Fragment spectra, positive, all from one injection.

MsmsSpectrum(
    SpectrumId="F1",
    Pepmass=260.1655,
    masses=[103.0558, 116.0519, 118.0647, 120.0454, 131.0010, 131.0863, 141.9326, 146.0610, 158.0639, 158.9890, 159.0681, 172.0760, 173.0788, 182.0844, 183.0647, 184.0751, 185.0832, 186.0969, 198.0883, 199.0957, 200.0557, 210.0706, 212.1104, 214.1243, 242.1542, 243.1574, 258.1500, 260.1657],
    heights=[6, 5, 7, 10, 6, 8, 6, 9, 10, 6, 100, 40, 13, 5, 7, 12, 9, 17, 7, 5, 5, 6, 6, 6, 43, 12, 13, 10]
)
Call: Ion C16H22NO2+, likely [M+H]+ of C16H21NO2; structure open. (p = 0.84). RT = 3.9 min.
Peak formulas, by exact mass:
  260.1657 precursor
  242.1542 C16H20NO+ (loss of H2O)
  214.1243 C14H16NO+ (loss of C2H6O)
  172.0760 C11H10NO+ (loss of C5H12O)
  146.0610 C9H8NO+ (loss of C7H14O)
  131.0863 C10H11+ (loss of C6H11NO2)
  120.0454 C7H6NO+ (loss of C9H16O)
  118.0647 C8H8N+ (loss of C8H14O2)
Structure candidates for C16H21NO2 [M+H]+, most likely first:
  2-(7-hydroxyheptyl)-1H-quinolin-4-one, O=c1cc(CCCCCCCO)[nH]c2ccccc12 0.14
  other 0.86

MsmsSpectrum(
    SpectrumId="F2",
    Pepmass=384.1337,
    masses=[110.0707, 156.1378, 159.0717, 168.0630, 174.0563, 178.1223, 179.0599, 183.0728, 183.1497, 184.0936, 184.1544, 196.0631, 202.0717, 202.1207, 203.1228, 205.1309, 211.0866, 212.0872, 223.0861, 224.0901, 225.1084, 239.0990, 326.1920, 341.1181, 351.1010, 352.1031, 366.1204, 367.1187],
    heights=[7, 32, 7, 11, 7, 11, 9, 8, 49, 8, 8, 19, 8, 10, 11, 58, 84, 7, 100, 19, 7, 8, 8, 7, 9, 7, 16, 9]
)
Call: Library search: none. Formula: undetermined. RT = 4.0 min

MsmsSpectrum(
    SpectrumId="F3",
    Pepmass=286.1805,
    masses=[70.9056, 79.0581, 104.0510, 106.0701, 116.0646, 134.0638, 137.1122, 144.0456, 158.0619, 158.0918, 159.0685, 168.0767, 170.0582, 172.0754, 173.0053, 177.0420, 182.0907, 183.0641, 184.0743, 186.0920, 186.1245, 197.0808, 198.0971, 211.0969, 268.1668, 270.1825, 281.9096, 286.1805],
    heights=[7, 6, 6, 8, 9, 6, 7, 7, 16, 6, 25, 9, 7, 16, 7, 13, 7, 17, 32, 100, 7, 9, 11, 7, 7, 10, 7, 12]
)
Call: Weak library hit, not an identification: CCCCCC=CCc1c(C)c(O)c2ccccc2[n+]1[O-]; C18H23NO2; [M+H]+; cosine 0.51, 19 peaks. Candidate ion formulas, none certain: C18H24NO2+ (score 0.83, explains 37%). The first would be C18H23NO2 as [M+H]+. Assuming C18H24NO2+: peaks explained: 186.0920 C12H12NO+, 184.0743 C12H10NO+, 172.0754 C11H10NO+, 144.0456 C9H6NO+. RT = 4.9 min

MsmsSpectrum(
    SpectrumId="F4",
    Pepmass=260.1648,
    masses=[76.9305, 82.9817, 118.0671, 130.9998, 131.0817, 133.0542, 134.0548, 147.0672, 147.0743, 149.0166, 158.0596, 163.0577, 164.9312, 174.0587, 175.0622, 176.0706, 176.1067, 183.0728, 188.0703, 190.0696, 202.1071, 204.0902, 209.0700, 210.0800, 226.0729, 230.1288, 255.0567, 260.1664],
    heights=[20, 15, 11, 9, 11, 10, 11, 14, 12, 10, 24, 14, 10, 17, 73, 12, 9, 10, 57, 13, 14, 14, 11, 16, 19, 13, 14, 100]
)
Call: Ion C16H22NO2+, likely [M+H]+ of C16H21NO2; structure open. RT = 5.2 min

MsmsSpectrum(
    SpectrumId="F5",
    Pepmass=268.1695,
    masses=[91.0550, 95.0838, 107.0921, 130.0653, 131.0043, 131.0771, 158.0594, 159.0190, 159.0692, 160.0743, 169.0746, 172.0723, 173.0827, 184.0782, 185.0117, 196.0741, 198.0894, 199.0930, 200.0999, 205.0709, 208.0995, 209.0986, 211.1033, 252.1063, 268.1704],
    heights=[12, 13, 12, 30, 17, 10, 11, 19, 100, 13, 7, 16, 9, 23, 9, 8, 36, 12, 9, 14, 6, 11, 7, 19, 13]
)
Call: The ion is C18H22NO+. A better scan would help confirm this. RT = 5.5 min

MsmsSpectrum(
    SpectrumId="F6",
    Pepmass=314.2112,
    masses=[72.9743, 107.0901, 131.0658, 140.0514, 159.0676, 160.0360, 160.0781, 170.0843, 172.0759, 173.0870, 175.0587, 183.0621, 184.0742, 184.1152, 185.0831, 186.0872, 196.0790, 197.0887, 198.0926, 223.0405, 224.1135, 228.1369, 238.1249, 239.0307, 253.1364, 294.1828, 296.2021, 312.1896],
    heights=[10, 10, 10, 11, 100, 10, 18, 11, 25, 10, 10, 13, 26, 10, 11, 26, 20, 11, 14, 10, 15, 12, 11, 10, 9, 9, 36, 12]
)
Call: Ion C20H28NO2+, likely [M+H]+ of C20H27NO2; structure open. (p = 0.82). RT = 5.7 min.
Peak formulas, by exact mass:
  296.2021 C20H26NO+ (loss of H2O)
  228.1369 C15H18NO+ (loss of C5H10O)
  198.0926 C13H12NO+ (loss of C7H16O)
  184.0742 C12H10NO+ (loss of C8H18O)
  172.0759 C11H10NO+ (loss of C9H18O)

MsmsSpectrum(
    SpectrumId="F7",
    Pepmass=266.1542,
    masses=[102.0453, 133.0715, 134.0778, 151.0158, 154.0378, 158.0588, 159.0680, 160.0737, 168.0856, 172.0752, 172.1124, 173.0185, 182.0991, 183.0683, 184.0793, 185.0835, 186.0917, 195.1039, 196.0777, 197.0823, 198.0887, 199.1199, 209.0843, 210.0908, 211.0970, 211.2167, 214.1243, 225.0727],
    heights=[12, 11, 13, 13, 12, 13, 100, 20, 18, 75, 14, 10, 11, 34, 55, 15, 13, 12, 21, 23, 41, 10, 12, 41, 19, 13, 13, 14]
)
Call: Ion formula probably C18H20NO+. (p = 0.62). RT = 5.8 min.
Peak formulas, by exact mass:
  214.1243 C14H16NO+ (loss of C4H4)
  210.0908 C14H12NO+ (loss of C4H8)
  186.0917 C12H12NO+ (loss of C6H8)
  172.1124 C12H14N+ (loss of C6H6O)
  172.0752 C11H10NO+ (loss of C7H10)
  158.0588 C10H8NO+ (loss of C8H12)
Structure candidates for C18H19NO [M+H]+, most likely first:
  CC=CCCC=CC=Cc1cc(=O)c2ccccc2[nH]1 (in silico) 0.18
  other 0.82

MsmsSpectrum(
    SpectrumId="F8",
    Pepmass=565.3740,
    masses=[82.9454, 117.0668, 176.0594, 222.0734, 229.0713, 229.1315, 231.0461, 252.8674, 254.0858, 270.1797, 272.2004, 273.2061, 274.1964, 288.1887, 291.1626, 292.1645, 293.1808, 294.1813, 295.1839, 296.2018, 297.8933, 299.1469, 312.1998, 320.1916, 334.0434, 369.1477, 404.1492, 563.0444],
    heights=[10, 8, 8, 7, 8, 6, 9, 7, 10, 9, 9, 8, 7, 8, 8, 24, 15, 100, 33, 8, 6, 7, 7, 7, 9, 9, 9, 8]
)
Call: Ion formula probably C36H50N2NaO2+. Another ion of the same compound would help confirm this. (p = 0.80). RT = 6.3 min.
Peak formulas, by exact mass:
  296.2018 C20H26NO+
  294.1813 C18H25NNaO+
  229.1315 C12H18N2NaO+

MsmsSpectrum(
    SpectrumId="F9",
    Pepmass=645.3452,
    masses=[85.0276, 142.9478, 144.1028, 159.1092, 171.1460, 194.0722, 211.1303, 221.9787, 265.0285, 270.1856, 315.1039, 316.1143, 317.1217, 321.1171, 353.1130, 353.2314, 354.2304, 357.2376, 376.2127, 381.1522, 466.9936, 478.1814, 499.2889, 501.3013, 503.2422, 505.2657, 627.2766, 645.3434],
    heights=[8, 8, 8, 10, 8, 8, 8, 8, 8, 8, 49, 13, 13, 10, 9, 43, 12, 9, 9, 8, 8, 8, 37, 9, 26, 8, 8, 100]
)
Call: Ion formula probably C30H54NaO13+. (p = 0.77). RT = 6.3 min.
Peak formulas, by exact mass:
  645.3434 precursor
  503.2422 C22H40NaO11+ (loss of C8H14O2)
  501.3013 C24H46NaO9+ (loss of C6H8O4)
  499.2889 C24H44NaO9+ (loss of C6H10O4)
  381.1522 C17H26NaO8+
  357.2376 C21H34NaO3+
  211.1303 C10H20NaO3+
  85.0276 C4H5O2+
Structure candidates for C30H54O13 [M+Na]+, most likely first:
  CCCCCCC(CC(=O)O)OC(=O)CC(CCCCCC)OC1OC(C)C(O)C(O)C1OC1OC(C)C(O)C(O)C1O 0.06
  CCCCCCCC(CC(=O)OC(CCCCC)CC(=O)O)OC1OC(C)C(O)C(O)C1OC1OC(C)C(O)C(O)C1O 0.06
  CCCCCCCC(CC(=O)O)OC(=O)CC(CCCCC)OC1OC(C)C(O)C(O)C1OC1OC(C)C(O)C(O)C1O 0.03
  other 0.85

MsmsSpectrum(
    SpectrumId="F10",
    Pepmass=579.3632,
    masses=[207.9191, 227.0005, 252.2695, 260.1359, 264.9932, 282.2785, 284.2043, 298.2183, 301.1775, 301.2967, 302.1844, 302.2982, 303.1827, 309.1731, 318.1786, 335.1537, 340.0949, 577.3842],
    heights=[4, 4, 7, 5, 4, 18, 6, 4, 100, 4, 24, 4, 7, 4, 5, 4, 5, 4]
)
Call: The ion is C34H52NaO6+. A better scan would help confirm this. (p = 0.92). RT = 6.5 min.
Peak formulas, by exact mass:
  303.1827 C15H27O6+

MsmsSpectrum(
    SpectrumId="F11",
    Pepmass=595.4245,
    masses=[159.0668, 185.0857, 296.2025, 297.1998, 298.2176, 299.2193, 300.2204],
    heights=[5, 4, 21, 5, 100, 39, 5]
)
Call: Ion formula probably C40H55N2O2+. Class: Quinolines and derivatives. (p = 0.81). RT = 6.6 min.
Peak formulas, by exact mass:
  298.2176 C20H28NO+
  296.2025 C20H26NO+

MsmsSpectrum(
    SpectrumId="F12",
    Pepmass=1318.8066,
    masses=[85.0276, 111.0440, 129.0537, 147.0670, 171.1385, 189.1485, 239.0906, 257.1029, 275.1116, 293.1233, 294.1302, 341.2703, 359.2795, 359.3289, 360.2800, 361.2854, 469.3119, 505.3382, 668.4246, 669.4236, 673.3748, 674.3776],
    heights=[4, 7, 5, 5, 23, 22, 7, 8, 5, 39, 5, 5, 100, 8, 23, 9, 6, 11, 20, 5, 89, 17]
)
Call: Ion C64H120NO26+, likely [2M+NH4]+ of C32H58O13; structure open. Another ion of the same compound would help confirm this. (p = 0.75). RT = 6.9 min.
Peak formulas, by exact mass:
  505.3382 C26H49O9+
  469.3119 C33H41O2+
  359.3289 C25H43O+
  359.2795 C20H39O5+
  341.2703 C20H37O4+
  293.1233 C12H21O8+
  275.1116 C12H19O7+
  257.1029 C12H17O6+
  239.0906 C12H15O5+
  189.1485 C10H21O3+
  171.1385 C10H19O2+
  129.0537 C6H9O3+
  111.0440 C6H7O2+
  85.0276 C4H5O2+

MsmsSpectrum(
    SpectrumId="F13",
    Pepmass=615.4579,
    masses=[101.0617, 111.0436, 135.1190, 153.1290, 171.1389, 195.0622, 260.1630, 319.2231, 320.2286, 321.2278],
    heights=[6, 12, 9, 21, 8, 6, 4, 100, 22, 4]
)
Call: The ion is C36H64NaO6+. A better scan would help confirm this. (p = 0.94). RT = 7.0 min.
Peak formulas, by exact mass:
  319.2231 C18H32NaO3+
  195.0622 C8H12NaO4+
  171.1389 C10H19O2+
  111.0436 C6H7O2+

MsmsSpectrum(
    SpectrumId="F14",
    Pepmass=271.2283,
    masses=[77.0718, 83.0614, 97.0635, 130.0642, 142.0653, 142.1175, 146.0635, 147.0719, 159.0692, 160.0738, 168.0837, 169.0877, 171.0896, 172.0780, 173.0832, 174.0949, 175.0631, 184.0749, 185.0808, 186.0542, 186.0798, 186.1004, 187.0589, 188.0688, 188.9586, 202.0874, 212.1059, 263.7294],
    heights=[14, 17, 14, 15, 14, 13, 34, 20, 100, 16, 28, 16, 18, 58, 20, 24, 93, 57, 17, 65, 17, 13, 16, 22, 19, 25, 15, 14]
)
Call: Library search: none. Formula: undetermined. RT = 7.0 min

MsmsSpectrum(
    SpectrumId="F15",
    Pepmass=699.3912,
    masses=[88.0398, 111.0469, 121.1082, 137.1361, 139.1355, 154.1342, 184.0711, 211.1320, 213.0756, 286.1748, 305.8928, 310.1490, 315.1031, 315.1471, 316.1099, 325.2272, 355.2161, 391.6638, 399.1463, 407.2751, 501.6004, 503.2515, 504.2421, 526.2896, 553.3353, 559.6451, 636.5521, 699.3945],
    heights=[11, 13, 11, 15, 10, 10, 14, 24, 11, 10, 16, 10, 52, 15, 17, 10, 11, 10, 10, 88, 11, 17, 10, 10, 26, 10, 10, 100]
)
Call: Ion C34H60NaO13+, likely [M+Na]+ of C34H60O13; structure open. A better scan would help confirm this. (p = 0.92). RT = 7.2 min.
Peak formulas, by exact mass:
  699.3945 precursor
  553.3353 C28H50NaO9+ (loss of C6H10O4)
  503.2515 C24H39O11+ (loss of C10H21NaO2)
  407.2751 C22H40NaO5+
  399.1463 C13H28NaO12+
  213.0756 C10H13O5+
Structure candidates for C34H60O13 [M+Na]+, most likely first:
  CCCCCCCC=CC(CC(=O)O)OC(=O)CC(CCCCCCC)OC1OC(C)C(O)C(O)C1OC1OC(C)C(O)C(O)C1O (in silico) 0.11
  other 0.89

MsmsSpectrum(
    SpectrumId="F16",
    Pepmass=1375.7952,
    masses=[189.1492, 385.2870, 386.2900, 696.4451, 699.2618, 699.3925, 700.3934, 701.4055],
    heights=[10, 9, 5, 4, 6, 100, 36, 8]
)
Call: The ion is C68H120NaO26+. Another ion of the same compound would help confirm this. Much of the strong signal is not assigned to this ion. RT = 7.3 min

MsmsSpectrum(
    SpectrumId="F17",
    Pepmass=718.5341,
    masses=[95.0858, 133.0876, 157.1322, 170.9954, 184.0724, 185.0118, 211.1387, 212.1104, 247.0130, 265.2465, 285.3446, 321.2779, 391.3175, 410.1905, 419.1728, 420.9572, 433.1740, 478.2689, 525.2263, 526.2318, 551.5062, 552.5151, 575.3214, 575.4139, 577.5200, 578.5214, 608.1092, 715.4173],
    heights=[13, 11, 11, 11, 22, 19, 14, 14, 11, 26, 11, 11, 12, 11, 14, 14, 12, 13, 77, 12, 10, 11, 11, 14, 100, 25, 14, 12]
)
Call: Ion formula probably C39H77NO8P+. RT = 7.3 min

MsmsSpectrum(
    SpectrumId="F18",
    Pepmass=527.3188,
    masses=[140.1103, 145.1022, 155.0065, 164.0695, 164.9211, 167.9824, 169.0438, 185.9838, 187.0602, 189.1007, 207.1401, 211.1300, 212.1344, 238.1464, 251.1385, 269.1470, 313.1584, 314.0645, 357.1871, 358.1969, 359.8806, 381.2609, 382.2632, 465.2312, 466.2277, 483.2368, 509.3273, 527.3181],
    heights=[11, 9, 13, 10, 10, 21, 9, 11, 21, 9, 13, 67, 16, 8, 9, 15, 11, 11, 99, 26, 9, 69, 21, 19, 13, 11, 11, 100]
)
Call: [M+Na]+ of C26H48O9; a weak lead is Rha-C10-C10, CCCCCCCC(CC(=O)O)OC(=O)CC(CCCCCCC)OC1OC(C)C(O)C(O)C1O or something close to it. (p = 0.52). RT = 7.4 min.
Peak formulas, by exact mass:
  527.3181 precursor
  381.2609 C20H38NaO5+ (loss of C6H10O4)
  357.1871 C16H30NaO7+ (loss of C10H18O2)
  211.1300 C10H20NaO3+
  187.0602 C8H11O5+
  145.1022 C11H13+
Structure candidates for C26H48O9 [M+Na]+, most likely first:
  Rha-C10-C10, CCCCCCCC(CC(=O)O)OC(=O)CC(CCCCCCC)OC1OC(C)C(O)C(O)C1O 0.52
  CCCCCCCCC(OC(=O)CC(CCCCCCC)OC1OC(C)C(O)C(O)C1O)C(=O)O 0.04
  CC1OC(OCCCCCCCCCC(=O)OCCCCCCCCCC(=O)O)C(O)C(O)C1O 0.03
  other 0.41

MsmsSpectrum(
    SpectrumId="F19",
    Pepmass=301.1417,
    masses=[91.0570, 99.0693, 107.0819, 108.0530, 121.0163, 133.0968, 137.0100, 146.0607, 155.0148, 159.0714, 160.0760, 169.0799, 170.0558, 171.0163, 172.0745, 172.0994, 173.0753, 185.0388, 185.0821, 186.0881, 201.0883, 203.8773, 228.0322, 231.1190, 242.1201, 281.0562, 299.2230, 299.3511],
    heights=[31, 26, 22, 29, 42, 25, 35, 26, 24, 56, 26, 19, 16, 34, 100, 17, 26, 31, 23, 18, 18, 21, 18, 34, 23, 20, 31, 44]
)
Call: The ion is C16H22NaO4+. Another ion of the same compound would help confirm this. Much of the strong signal is not assigned to this ion. RT = 7.4 min

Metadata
Source given for the study: Homo sapiens
Acquired on: maXis
Preparation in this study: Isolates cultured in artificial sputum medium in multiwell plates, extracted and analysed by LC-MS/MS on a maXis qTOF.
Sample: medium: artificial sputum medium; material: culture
Data set: CF Strains ASM Media
Keywords: Cystic Fibrosis, isolates, pathogen
Accession: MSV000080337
